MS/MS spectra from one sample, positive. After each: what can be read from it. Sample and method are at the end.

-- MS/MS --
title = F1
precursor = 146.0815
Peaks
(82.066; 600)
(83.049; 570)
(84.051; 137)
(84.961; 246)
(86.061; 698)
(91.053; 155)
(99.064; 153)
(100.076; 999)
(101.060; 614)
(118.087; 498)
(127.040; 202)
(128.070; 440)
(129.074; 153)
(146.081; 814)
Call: Likely formula C6H11NO3 ([M+H]+, ion C6H12NO3+). Estimated probability 0.77. Eluted at 0.7 min.
Assigned peaks: m/z 82.066 C5H8N+ loss of CH2O2 + H2O | m/z 83.049 C5H7O+ loss of CH5NO2 | m/z 86.061 C4H8NO+ loss of C2H4O2 | m/z 100.076 C5H10NO+ loss of CH2O2 | m/z 101.060 C5H9O2+ loss of CH3NO | m/z 118.087 C5H12NO2+ loss of CO | m/z 146.081 precursor

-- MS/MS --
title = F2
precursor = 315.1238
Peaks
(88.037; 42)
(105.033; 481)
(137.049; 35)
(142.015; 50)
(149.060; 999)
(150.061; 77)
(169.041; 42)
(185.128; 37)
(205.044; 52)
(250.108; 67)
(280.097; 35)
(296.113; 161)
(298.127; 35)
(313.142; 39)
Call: [M+H]+ of C18H18O5; best candidate, uncertain: Diethylene glycol dibenzoate, O=C(OCCOCCOC(=O)c1ccccc1)c1ccccc1. Estimated probability 0.51. Eluted at 0.8 min.
Possible structures for C18H18O5 [M+H]+ (probability): Diethylene glycol dibenzoate, O=C(OCCOCCOC(=O)c1ccccc1)c1ccccc1 0.51 | other 0.49
Assigned peaks: m/z 105.033 C7H5O+ | m/z 149.060 C9H9O2+

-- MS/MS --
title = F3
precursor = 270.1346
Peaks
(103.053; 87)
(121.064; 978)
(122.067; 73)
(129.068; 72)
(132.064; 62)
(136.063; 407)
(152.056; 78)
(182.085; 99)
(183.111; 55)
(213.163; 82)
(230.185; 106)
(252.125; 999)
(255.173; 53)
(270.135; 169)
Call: Tentative composition C13H20NO5+. This scan alone may not settle the call. Eluted at 0.8 min.

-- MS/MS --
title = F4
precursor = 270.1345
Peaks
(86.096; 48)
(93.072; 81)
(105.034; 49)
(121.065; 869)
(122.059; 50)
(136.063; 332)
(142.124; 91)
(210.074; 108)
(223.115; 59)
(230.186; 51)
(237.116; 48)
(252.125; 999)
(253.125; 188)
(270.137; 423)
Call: The ion is C13H20NO5+. This scan alone may not settle the call. Eluted at 0.7 min.

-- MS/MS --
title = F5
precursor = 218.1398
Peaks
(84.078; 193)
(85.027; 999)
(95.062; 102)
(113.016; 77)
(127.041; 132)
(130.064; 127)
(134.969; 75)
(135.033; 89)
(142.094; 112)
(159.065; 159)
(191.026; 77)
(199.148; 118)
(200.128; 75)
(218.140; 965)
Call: The ion is C10H20NO4+. Eluted at 0.7 min.

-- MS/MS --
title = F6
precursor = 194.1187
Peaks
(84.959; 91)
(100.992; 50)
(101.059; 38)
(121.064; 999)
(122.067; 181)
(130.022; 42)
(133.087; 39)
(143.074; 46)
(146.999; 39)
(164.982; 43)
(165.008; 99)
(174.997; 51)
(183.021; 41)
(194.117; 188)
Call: Tentative composition C11H16NO2+. Estimated probability 0.53. Eluted at 0.8 min.
Assigned peaks: m/z 121.064 C8H9O+ loss of C3H7NO | m/z 194.117 precursor

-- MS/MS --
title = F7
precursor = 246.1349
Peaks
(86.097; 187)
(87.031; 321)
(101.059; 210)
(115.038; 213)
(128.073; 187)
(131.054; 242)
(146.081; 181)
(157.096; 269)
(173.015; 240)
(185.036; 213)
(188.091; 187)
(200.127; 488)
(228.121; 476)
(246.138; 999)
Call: Low-mass fragments fit 146.081 C6H12NO3+, 86.097 C5H12N+. Commonly read as 86.097 (leucine or isoleucine immonium), though other structures fit. Eluted at 0.7 min.

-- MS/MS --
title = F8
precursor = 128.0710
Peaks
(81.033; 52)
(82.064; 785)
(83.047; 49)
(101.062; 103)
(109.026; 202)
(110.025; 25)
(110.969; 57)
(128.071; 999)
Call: The ion is C6H10NO2+. This scan alone may not settle the call. Eluted at 0.8 min.

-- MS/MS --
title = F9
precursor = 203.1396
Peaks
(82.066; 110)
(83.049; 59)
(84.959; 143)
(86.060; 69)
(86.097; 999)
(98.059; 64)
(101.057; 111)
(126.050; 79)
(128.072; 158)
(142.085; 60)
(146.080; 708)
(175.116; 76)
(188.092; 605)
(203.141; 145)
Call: Likely formula C9H18N2O3 ([M+H]+, ion C9H19N2O3+). Estimated probability 0.73. Eluted at 0.7 min.
Assigned peaks: m/z 82.066 C5H8N+ | m/z 83.049 C5H7O+ | m/z 86.060 C4H8NO+ | m/z 86.097 C5H12N+ | m/z 142.085 C7H12NO2+ loss of C2H7NO | m/z 146.080 C6H12NO3+ loss of C3H7N | m/z 203.141 precursor

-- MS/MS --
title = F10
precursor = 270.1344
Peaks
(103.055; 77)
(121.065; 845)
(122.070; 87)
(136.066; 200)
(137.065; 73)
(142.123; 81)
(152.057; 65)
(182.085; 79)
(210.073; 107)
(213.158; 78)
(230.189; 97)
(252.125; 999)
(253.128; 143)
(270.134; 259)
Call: The ion is C13H20NO5+. This scan alone may not settle the call. Eluted at 0.8 min.

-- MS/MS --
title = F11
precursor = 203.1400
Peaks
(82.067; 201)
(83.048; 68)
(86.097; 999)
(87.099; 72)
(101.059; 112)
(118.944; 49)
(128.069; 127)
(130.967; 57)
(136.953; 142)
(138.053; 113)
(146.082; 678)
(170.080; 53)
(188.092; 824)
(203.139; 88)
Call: Likely formula C9H18N2O3 ([M+H]+, ion C9H19N2O3+). Estimated probability 0.74. Eluted at 0.7 min.
Assigned peaks: m/z 83.048 C5H7O+ | m/z 86.097 C5H12N+ | m/z 101.059 C5H9O2+ | m/z 146.082 C6H12NO3+ loss of C3H7N | m/z 203.139 precursor

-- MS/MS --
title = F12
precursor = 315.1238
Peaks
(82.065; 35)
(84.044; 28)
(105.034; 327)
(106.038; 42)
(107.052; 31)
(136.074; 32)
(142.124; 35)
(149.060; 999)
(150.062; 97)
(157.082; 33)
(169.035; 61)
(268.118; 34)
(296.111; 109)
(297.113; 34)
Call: Tentatively Diethylene glycol dibenzoate, O=C(OCCOCCOC(=O)c1ccccc1)c1ccccc1 or a related isomer (C18H18O5, [M+H]+). This scan alone may not settle the call. Estimated probability 0.60. Eluted at 0.7 min.
Possible structures for C18H18O5 [M+H]+ (probability): Diethylene glycol dibenzoate, O=C(OCCOCCOC(=O)c1ccccc1)c1ccccc1 0.42 | other 0.58
Assigned peaks: m/z 105.034 C7H5O+ | m/z 149.060 C9H9O2+

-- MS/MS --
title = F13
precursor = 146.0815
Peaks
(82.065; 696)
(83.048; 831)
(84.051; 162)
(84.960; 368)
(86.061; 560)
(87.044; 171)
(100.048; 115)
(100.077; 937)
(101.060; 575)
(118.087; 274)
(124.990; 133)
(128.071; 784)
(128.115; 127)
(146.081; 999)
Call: Likely formula C6H11NO3 ([M+H]+, ion C6H12NO3+). This scan alone may not settle the call. Estimated probability 0.72. Eluted at 0.7 min.
Assigned peaks: m/z 82.065 C5H8N+ loss of CH2O2 + H2O | m/z 86.061 C4H8NO+ loss of C2H4O2 | m/z 87.044 C4H7O2+ loss of C2H5NO | m/z 101.060 C5H9O2+ loss of CH3NO | m/z 118.087 C5H12NO2+ loss of CO | m/z 128.071 C6H10NO2+ loss of H2O | m/z 146.081 precursor

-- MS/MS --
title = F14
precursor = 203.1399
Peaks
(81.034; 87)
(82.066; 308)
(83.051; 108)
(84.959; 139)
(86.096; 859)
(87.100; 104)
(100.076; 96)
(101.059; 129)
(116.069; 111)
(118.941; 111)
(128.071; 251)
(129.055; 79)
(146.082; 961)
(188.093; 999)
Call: Likely formula C9H18N2O3 ([M+H]+, ion C9H19N2O3+). Class: Carboxylic acids and derivatives. Estimated probability 0.73. Eluted at 0.7 min.
Assigned peaks: m/z 81.034 C5H5O+ | m/z 82.066 C5H8N+ | m/z 86.096 C5H12N+ | m/z 100.076 C5H10NO+ | m/z 101.059 C5H9O2+ | m/z 128.071 C6H10NO2+ loss of C3H9NO | m/z 129.055 C6H9O3+ loss of C3H10N2 | m/z 146.082 C6H12NO3+ loss of C3H7N

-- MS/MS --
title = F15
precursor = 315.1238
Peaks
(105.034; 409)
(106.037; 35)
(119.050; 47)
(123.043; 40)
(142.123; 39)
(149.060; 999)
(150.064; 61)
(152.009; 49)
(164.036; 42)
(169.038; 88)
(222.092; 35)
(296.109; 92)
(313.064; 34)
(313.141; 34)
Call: Tentatively Diethylene glycol dibenzoate, O=C(OCCOCCOC(=O)c1ccccc1)c1ccccc1 or a related isomer (C18H18O5, [M+H]+). Estimated probability 0.64. Eluted at 0.8 min.
Possible structures for C18H18O5 [M+H]+ (probability): Diethylene glycol dibenzoate, O=C(OCCOCCOC(=O)c1ccccc1)c1ccccc1 0.45 | other 0.55
Assigned peaks: m/z 105.034 C7H5O+ | m/z 119.050 C8H7O+ | m/z 149.060 C9H9O2+

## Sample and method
Source: Homo sapiens
Mass spectrometer: maXis
Material: stool
Recent antibiotic use: <1 week
Extract: ethanol extraction
Clinical group: rotavirus vaccine non-responder
Data set: CMI - UVA Fecal Metabolomics 10.11.2018
Repository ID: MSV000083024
